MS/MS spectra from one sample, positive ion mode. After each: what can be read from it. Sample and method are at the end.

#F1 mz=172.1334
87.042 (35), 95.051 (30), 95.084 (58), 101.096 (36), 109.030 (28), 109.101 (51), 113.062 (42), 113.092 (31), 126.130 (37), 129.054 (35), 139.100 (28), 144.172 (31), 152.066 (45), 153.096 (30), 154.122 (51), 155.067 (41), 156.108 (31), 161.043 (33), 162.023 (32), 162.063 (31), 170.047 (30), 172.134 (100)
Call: Composition C9H18NO2+; not identified further. Possibly formed in the source. Much of the strong signal is not assigned to this ion. Observed at 180 s.

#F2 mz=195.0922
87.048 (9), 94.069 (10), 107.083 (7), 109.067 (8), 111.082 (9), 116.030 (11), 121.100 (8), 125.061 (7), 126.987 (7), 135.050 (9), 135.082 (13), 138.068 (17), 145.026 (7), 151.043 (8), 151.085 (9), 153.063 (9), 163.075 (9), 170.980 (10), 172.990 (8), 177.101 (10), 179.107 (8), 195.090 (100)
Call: No formula scored well. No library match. Observed at 156 s.

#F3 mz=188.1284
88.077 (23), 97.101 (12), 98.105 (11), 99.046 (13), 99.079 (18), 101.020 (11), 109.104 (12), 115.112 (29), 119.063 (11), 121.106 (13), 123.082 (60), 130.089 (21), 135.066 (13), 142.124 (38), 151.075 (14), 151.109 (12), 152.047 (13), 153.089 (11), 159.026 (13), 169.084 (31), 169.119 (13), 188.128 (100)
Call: Ion C9H18NO3+, likely [M+H]+ of C9H17NO3; structure open. Observed at 147 s.

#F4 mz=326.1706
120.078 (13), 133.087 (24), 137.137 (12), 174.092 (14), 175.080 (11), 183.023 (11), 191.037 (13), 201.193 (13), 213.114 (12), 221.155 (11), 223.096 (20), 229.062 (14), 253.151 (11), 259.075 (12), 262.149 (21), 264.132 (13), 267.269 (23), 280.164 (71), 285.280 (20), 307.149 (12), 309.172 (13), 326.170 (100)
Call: Mass differences fit CH2O2 to 280.164. Small ions: 133.087 C6H13O3+. No formula scored well. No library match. Observed at 155 s.

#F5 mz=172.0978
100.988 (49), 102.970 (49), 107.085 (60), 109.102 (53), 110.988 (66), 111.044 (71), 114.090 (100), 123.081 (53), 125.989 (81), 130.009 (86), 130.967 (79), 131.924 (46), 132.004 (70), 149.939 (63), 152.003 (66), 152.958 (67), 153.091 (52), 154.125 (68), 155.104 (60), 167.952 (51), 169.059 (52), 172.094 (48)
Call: Best ion formula, uncertain: C8H14NO3+. This scan alone may not settle the call. Much of the strong signal is not assigned to this ion. Observed at 92 s.

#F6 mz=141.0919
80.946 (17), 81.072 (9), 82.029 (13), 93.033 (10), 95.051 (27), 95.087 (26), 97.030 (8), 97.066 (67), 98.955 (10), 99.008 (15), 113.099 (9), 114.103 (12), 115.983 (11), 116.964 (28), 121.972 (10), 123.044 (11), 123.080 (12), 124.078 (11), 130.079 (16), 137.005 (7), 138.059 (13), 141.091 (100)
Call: Best ion formula, uncertain: C8H13O2+. Observed at 142 s.

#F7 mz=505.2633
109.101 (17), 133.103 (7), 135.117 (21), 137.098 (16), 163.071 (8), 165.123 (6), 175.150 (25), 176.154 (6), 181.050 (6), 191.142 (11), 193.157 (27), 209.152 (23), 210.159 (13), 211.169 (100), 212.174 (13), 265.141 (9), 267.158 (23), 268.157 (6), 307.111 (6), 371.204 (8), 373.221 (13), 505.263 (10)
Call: Ion C24H41O11+, likely [M+H]+ of C24H40O11; structure open. Observed at 184 s.
Fragment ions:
- 109.101 = C8H13+
- 135.117 = C10H15+
- 181.050 = C9H9O4+
- 191.142 = C13H19O+
- 211.169 = C13H23O2+
- 267.158 = C15H23O4+
- 371.204 = C19H31O7+
- 373.221 = C19H33O7+
- 505.263 = precursor

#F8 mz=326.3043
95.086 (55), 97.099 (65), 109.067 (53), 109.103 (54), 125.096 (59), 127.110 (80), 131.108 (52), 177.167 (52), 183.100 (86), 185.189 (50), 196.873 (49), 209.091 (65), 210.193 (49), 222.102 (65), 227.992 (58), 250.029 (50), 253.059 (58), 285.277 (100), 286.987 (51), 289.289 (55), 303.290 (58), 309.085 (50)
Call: Best ion formula, uncertain: C20H40NO2+. Much of the strong signal is not assigned to this ion. Observed at 81 s.

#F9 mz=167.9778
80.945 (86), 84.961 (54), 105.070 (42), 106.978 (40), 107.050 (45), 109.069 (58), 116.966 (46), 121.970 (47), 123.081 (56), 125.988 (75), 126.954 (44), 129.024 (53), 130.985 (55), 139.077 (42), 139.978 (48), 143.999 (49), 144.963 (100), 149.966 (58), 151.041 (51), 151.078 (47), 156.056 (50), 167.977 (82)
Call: Mass differences fit H2O to 149.966. No formula scored well. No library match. Observed at 96 s.

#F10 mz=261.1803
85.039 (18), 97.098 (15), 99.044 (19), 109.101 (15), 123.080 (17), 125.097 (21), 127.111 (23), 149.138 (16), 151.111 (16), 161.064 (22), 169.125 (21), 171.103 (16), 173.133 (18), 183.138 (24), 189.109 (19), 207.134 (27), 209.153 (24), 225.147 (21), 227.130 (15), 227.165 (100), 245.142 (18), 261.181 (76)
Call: Small ions: 109.101 C8H13+, 85.039 C3H5N2O+. No formula scored well. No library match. Observed at 192 s.

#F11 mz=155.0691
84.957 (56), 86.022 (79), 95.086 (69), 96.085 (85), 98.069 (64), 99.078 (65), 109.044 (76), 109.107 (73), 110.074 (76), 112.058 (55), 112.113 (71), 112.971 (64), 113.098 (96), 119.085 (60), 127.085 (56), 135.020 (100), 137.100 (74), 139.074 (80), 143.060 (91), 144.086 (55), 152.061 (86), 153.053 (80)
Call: Small ions: 95.086 C7H11+. No formula scored well. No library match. Observed at 98 s.

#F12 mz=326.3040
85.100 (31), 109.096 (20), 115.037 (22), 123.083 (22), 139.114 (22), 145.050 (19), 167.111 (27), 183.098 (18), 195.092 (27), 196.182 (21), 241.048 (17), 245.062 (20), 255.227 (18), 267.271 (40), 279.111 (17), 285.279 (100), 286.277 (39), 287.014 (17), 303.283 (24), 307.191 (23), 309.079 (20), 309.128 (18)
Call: Best ion formula, uncertain: C20H40NO2+. Much of the strong signal is not assigned to this ion. Observed at 109 s.

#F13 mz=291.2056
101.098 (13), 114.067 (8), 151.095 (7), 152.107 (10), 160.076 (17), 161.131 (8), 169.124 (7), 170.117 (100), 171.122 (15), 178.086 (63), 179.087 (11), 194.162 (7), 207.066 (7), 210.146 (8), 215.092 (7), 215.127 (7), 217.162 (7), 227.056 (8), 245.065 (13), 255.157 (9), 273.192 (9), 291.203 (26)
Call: Candidate ion formulas, none certain: C17H27N2O2+ (score 0.56, explains 39%). If right, neutral C17H26N2O2, [M+H]+. Under C17H27N2O2+: assigned ions: 178.086 C10H12NO2+, 170.117 C9H16NO2+, 160.076 C10H10NO+, 152.107 C9H14NO+. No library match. Observed at 202 s.

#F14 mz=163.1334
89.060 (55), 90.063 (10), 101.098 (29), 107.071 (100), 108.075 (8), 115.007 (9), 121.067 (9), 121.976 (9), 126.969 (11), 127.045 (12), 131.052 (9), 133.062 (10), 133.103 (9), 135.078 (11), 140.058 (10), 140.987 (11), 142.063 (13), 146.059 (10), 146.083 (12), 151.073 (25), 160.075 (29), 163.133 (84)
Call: Ion C8H19O3+, likely [M+H]+ of C8H18O3; structure open. Observed at 196 s.

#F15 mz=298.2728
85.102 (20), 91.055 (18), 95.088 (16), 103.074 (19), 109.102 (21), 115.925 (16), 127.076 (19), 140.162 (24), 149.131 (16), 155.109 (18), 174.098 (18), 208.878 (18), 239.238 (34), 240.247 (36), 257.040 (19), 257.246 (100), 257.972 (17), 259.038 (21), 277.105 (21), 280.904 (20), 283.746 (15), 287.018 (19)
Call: Composition C18H36NO2+; not identified further. This scan alone may not settle the call. Much of the strong signal is not assigned to this ion. Observed at 111 s.

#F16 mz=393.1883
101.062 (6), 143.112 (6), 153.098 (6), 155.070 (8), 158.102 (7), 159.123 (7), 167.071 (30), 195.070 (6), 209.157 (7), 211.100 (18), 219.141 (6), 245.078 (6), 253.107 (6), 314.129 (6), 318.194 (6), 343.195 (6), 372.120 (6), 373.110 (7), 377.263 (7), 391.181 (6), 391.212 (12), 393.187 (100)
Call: Best ion formula, uncertain: C19H30NaO7+. Another ion of the same compound would help confirm this. Observed at 198 s.

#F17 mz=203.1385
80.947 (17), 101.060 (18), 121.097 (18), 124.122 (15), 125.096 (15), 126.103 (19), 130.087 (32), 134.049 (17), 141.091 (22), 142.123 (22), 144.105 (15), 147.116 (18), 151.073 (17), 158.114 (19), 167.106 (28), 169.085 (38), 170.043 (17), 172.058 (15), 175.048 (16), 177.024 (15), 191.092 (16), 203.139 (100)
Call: Best ion formula, uncertain: C9H19N2O3+. This scan alone may not settle the call. Much of the strong signal is not assigned to this ion. Observed at 160 s.

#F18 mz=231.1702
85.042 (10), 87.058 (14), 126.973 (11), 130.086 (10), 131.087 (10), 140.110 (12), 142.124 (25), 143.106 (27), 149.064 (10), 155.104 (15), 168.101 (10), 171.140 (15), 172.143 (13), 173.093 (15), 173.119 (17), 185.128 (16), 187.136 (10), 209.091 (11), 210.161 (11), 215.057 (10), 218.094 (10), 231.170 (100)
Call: Best ion formula, uncertain: C11H23N2O3+. The call may need more than this one scan. Observed at 205 s.

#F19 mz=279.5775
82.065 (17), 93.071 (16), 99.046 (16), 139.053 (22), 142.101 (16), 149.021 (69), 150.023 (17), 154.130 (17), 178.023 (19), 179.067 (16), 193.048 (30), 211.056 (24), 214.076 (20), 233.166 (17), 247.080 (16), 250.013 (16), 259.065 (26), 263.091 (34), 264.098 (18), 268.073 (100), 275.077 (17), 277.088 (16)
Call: No formula scored well. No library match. Observed at 161 s.

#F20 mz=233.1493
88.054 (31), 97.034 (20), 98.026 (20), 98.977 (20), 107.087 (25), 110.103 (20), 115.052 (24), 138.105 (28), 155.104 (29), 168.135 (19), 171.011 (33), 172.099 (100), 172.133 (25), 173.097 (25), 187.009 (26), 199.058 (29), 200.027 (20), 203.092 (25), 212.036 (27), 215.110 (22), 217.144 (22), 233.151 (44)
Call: Best ion formula, uncertain: C10H21N2O4+. This scan alone may not settle the call. Much of the strong signal is not assigned to this ion. Observed at 145 s.

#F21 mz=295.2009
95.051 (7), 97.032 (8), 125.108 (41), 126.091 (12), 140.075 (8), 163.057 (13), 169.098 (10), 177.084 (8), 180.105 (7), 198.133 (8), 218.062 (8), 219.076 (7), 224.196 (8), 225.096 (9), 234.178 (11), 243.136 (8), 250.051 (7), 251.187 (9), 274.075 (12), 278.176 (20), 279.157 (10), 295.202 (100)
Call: Small ions: 125.108 C7H13N2+. No formula scored well. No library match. Observed at 166 s.

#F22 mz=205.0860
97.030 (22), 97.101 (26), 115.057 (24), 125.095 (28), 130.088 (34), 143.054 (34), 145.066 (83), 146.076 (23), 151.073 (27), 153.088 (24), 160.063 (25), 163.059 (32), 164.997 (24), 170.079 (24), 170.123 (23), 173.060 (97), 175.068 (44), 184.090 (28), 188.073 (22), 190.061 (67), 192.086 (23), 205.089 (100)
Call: Mass differences fit CH4O to 173.060. No formula scored well. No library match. Observed at 201 s.

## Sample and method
Source: Homo sapiens
MS platform: maXis
Preparation in this study: Swab samples extracted and analysed by LC-MS/MS on a maXis QTOF instrument; samples run in 96-well plates.
Study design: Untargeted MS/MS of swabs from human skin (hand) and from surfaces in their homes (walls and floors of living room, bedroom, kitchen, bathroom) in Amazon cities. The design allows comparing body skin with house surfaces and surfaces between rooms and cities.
Sample: material: skin of right hand
Data set: Amazon skin and environmental samples
MassIVE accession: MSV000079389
